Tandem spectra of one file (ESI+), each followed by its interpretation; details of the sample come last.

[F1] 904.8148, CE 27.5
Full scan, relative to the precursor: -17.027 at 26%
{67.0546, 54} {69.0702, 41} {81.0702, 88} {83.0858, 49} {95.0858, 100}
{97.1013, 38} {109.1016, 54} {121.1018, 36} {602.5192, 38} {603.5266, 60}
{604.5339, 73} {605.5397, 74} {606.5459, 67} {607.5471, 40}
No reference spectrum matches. No confident formula. By mass alone: 121.1018 C9H13+, 109.1016 C8H13+, 97.1013 C7H13+, 95.0858 C7H11+, 83.0858 C6H11+, 81.0702 C6H9+, 69.0702 C5H9+, 67.0546 C5H7+. RT 1252 s.

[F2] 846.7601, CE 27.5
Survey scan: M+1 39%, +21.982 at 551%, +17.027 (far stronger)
{67.0547, 25} [C5H7+] {81.0701, 51} [C6H9+] {83.0857, 27} [C6H11+] {91.9500, 100} {95.0860, 81} [C7H11+]
{97.1012, 32} [C7H13+] {109.1016, 40} [C8H13+] {409.1741, 25} {515.9577, 25} {549.4890, 34} [C35H65O4+]
{573.4861, 44} [C37H65O4+] {575.5022, 32} [C37H67O4+] {599.6272, 24} {749.7219, 26} [C52H93O2+ (loss of CH7NO4)]
Best ion formula, uncertain: C53H100NO6+. A better scan would help confirm this. RT 1256 s.

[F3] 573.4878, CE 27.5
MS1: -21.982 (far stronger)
{57.0705, 44} [C4H9+] {67.0548, 75} [C5H7+] {69.0705, 27} [C5H9+] {71.0862, 32} [C5H11+] {79.0544, 26} [C6H7+]
{81.0703, 94} [C6H9+] {83.0862, 34} [C6H11+] {91.9527, 82} {93.0705, 39} [C7H9+] {95.0857, 100} [C7H11+]
{109.1023, 53} [C8H13+] {121.1021, 48} [C9H13+] {135.1174, 29} [C10H15+] {573.4892, 55} [precursor]
Best ion formula, uncertain: C37H65O4+. The call may need more than this one scan. RT 1253 s.

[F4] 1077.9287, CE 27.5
{86.0967, 8} [C5H12N+] {91.9510, 24} {184.0739, 100} [C5H15NO4P+]
Best ion formula, uncertain: C65H126N2O7P+. RT 1262 s.

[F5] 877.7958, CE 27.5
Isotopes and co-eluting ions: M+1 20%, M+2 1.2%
{67.0546, 52} [C5H7+] {69.0703, 38} [C5H9+] {71.0858, 37} [C5H11+] {81.0702, 79} [C6H9+] {83.0858, 59} [C6H11+]
{95.0859, 80} [C7H11+] {109.1017, 61} [C8H13+] {576.5117, 46} {577.5118, 93} {578.5188, 100} [C36H68NO4+]
{579.5270, 78} {580.5300, 51} [C36H70NO4+] {603.5275, 75} {604.5308, 71} [C38H70NO4+]
Best ion formula, uncertain: C54H105N2O6+. This ion alone may not settle the call. RT 1252 s.

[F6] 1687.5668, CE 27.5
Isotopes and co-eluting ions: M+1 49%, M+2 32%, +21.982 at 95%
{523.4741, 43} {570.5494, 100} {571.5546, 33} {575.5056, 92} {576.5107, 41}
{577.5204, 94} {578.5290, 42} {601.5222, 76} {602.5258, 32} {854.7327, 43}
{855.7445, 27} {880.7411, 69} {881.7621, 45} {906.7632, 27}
Best ion formula, uncertain: C106H208NO12+. This ion alone may not settle the call. Much of the strong signal is not assigned to this ion. RT 1250 s.

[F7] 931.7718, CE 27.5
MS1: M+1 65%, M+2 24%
{81.0704, 4} [C6H9+] {83.0856, 3} [C6H11+] {91.9507, 8} {95.0859, 5} [C7H11+] {109.1021, 3} [C8H13+]
{339.2904, 4} {577.5210, 3} {603.5403, 3} [C39H71O4+] {605.5558, 6} [C39H73O4+] {625.5208, 7}
{627.5389, 8} {647.5042, 10} [C41H68NaO4+] {649.5190, 16} {931.7755, 100} [precursor]
Best ion formula, uncertain: C59H104NaO6+. RT 1260 s.

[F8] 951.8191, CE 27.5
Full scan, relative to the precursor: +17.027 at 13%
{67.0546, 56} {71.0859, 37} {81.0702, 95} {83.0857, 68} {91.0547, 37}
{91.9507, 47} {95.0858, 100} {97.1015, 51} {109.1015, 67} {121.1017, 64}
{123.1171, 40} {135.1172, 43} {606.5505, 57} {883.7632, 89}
Best ion formula, uncertain: C61H108NO6+. What was isolated is the M+1 isotope of that ion. RT 1261 s.

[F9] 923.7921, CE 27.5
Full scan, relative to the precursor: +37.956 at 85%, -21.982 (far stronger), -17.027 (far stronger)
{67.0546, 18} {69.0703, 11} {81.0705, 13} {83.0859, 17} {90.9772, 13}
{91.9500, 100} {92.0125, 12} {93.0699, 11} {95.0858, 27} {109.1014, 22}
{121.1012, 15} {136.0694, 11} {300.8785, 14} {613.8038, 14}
Best ion formula, uncertain: C59H104NO6+. What was isolated is the M+1 isotope of that ion. RT 1259 s.

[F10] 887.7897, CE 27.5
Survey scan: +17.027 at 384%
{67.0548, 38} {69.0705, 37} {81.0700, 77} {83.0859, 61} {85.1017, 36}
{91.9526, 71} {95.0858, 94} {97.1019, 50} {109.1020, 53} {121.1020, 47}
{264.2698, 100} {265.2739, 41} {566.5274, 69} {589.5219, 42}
Ion formula C56H104NO6+; adduct and structure open. What was isolated is the M+1 isotope of that ion. RT 1253 s.

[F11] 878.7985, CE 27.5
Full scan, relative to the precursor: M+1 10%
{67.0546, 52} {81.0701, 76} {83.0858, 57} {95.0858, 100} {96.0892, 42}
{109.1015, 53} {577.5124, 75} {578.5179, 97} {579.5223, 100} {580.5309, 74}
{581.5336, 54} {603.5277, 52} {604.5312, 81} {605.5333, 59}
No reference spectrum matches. No confident formula. By mass alone: 109.1015 C8H13+, 95.0858 C7H11+, 83.0858 C6H11+, 81.0701 C6H9+, 67.0546 C5H7+. RT 1252 s.

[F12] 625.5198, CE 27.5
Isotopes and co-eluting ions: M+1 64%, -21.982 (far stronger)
{67.0545, 42} [C5H7+] {81.0701, 78} [C6H9+] {83.0858, 39} [C6H11+] {91.0547, 31} [C7H7+] {91.9542, 48}
{93.0701, 36} [C7H9+] {95.0858, 100} [C7H11+] {97.1014, 38} [C7H13+] {109.1017, 41} [C8H13+] {123.1176, 30} [C9H15+]
{133.1020, 46} [C10H13+] {135.1176, 32} [C10H15+] {339.2896, 59} [C21H39O3+] {625.5171, 49} [precursor]
C41H69O4+; most likely C41H70O5 as [M+H-H2O]+. No structure assigned. Class: Glycerolipids. RT 1258 s.

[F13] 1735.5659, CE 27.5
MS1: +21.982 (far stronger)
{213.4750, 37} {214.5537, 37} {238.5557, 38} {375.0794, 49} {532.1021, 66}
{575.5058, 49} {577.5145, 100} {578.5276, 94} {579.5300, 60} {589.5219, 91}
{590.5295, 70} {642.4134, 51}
Ion formula C110H208NO12+; adduct and structure open. This ion alone may not settle the call. Much of the strong signal is not assigned to this ion. RT 1256 s.

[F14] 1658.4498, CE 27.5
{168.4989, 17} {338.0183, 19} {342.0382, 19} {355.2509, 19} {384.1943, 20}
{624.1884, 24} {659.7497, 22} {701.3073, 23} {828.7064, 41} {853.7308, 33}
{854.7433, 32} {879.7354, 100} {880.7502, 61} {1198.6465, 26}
Best ion formula, uncertain: C106H193O12+. This ion alone may not settle the call. Much of the strong signal is not assigned to this ion. RT 1253 s.

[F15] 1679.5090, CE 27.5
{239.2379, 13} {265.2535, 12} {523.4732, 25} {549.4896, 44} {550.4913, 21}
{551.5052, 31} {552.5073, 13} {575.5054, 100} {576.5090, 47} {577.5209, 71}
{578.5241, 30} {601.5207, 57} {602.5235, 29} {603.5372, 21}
Ion formula C106H200NO12+; adduct and structure open. This ion alone may not settle the call. Much of the strong signal is not assigned to this ion. RT 1250 s.

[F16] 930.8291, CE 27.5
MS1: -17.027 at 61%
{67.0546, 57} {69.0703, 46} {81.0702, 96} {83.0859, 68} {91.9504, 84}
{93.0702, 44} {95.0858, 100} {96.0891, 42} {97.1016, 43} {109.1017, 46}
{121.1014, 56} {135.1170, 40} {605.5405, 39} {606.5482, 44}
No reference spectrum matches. No confident formula. By mass alone: 135.1170 C10H15+, 121.1014 C9H13+, 109.1017 C8H13+, 97.1016 C7H13+, 95.0858 C7H11+, 93.0702 C7H9+, 83.0859 C6H11+, 81.0702 C6H9+, 69.0703 C5H9+, 67.0546 C5H7+. RT 1255 s.

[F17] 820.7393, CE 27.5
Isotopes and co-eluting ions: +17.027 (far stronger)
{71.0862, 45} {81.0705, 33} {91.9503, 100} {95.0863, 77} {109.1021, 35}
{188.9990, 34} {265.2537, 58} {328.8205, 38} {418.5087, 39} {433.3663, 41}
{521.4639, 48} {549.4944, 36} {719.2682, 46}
Ion formula C51H98NO6+; adduct and structure open. RT 1258 s.

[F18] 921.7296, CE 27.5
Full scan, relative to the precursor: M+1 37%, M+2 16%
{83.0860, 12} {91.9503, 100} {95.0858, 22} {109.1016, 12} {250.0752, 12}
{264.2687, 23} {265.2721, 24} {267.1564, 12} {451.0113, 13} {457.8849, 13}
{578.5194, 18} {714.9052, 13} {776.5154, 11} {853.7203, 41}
Ion formula C57H102KO6+; adduct and structure open. This ion alone may not settle the call. RT 1256 s.

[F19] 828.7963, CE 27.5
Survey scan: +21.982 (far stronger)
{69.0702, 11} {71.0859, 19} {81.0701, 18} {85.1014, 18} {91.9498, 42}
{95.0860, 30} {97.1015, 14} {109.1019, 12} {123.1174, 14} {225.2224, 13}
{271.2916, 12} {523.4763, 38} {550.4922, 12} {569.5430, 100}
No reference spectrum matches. No confident formula. By mass alone: 123.1174 C9H15+, 109.1019 C8H13+, 97.1015 C7H13+, 95.0860 C7H11+, 85.1014 C6H13+, 81.0701 C6H9+, 71.0859 C5H11+, 69.0702 C5H9+. RT 1253 s.

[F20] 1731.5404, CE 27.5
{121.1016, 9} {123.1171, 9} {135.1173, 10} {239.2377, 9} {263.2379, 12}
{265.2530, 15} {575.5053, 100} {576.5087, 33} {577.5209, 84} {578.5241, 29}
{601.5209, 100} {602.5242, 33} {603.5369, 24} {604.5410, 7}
Ion formula C110H204NO12+; adduct and structure open. This ion alone may not settle the call. Much of the strong signal is not assigned to this ion. RT 1249 s.

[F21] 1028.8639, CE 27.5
{81.0700, 59} [C6H9+] {83.0858, 28} [C6H11+] {91.0547, 39} [C7H7+] {91.9500, 100} {93.0703, 28} [C7H9+]
{95.0858, 59} [C7H11+] {105.0703, 40} [C8H9+] {109.1019, 36} [C8H13+] {119.0858, 34} [C9H11+] {121.1017, 49} [C9H13+]
{131.0861, 34} [C10H11+] {133.1019, 25} [C10H13+] {145.1018, 23} [C11H13+] {681.5791, 31} [C45H77O4+]
Ion formula C67H114NO6+; adduct and structure open. Class: Glycerolipids. RT 1253 s.

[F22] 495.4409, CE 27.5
{57.0704, 100} [C4H9+] {67.0546, 22} [C5H7+] {69.0701, 17} [C5H9+] {71.0858, 85} [C5H11+] {81.0702, 51} [C6H9+]
{83.0858, 36} [C6H11+] {85.1015, 59} [C6H13+] {91.9494, 25} {95.0859, 85} [C7H11+] {97.1018, 25} [C7H13+]
{109.1016, 55} [C8H13+] {123.1175, 16} [C9H15+] {183.1755, 21} [C12H23O+] {495.4428, 58} [precursor]
Best ion formula, uncertain: C31H59O4+. RT 1258 s.

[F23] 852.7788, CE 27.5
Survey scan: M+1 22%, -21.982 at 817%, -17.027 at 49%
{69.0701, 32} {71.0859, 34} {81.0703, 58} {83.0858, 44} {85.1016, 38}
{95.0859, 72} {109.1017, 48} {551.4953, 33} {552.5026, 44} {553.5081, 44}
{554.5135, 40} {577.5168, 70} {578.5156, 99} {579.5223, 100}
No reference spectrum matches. No confident formula. By mass alone: 109.1017 C8H13+, 95.0859 C7H11+, 85.1016 C6H13+, 83.0858 C6H11+, 81.0703 C6H9+, 71.0859 C5H11+, 69.0701 C5H9+. RT 1250 s.

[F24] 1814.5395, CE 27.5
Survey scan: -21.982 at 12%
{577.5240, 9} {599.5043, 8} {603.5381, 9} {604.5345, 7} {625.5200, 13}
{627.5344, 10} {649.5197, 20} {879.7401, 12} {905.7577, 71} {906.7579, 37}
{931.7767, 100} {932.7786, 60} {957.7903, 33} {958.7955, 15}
Ion formula C118H205O12+; adduct and structure open. This ion alone may not settle the call. Much of the strong signal is not assigned to this ion. RT 1258 s.

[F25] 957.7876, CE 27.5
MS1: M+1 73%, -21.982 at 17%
{81.0703, 5} [C6H9+] {83.0859, 4} [C6H11+] {91.9516, 9} {95.0862, 5} [C7H11+] {109.1021, 5} [C8H13+]
{339.2920, 6} [C21H39O3+] {577.5220, 4} {599.5031, 5} {649.5157, 4} [C41H70NaO4+] {651.5349, 5}
{653.5513, 6} {675.5366, 11} {701.5518, 7} [C45H74NaO4+] {957.7910, 100} [precursor]
Best ion formula, uncertain: C61H106NaO6+. RT 1261 s.

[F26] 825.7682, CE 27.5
{71.0859, 67} [C5H11+] {81.0702, 61} [C6H9+] {83.0859, 57} [C6H11+] {85.1015, 48} [C6H13+] {91.9517, 100}
{95.0858, 100} [C7H11+] {524.4745, 53} {525.4819, 73} {526.4825, 49} [C32H64NO4+] {550.4905, 62}
{551.4987, 95} {552.5015, 98} [C34H66NO4+] {579.5300, 50} {580.5303, 53} [C36H70NO4+]
Best ion formula, uncertain: C50H101N2O6+. This ion alone may not settle the call. RT 1250 s.

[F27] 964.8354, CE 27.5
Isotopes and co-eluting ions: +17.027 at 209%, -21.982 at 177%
{69.0703, 66} [C5H9+] {81.0701, 87} [C6H9+] {91.9483, 39} {91.9536, 62} {95.0859, 100} [C7H11+]
{97.1016, 63} [C7H13+] {109.1017, 74} [C8H13+] {147.1170, 51} [C11H15+] {328.7940, 36} {453.9504, 40}
{617.5495, 36} [C40H73O4+] {704.3419, 36} {882.7614, 48} [C56H100NO6+ (loss of C6H10)] {925.6829, 36}
Best ion formula, uncertain: C62H110NO6+. RT 1261 s.

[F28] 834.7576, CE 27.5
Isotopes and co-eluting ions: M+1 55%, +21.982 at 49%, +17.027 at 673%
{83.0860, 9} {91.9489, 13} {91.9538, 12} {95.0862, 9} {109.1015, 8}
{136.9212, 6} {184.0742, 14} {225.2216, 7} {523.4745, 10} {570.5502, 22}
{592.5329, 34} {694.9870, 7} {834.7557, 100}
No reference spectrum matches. No confident formula. By mass alone: 109.1015 C8H13+, 95.0862 C7H11+, 83.0860 C6H11+. RT 1253 s.

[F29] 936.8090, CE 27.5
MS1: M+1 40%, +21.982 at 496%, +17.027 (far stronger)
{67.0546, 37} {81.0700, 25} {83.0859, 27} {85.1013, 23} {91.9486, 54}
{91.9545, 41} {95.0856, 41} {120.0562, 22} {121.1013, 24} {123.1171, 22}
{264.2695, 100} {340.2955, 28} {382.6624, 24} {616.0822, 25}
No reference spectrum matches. No confident formula. By mass alone: 123.1171 C9H15+, 121.1013 C9H13+, 95.0856 C7H11+, 85.1013 C6H13+, 83.0859 C6H11+, 81.0700 C6H9+, 67.0546 C5H7+. RT 1261 s.

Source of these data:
Acquired on: Thermo Q Exactive Orbitrap
Study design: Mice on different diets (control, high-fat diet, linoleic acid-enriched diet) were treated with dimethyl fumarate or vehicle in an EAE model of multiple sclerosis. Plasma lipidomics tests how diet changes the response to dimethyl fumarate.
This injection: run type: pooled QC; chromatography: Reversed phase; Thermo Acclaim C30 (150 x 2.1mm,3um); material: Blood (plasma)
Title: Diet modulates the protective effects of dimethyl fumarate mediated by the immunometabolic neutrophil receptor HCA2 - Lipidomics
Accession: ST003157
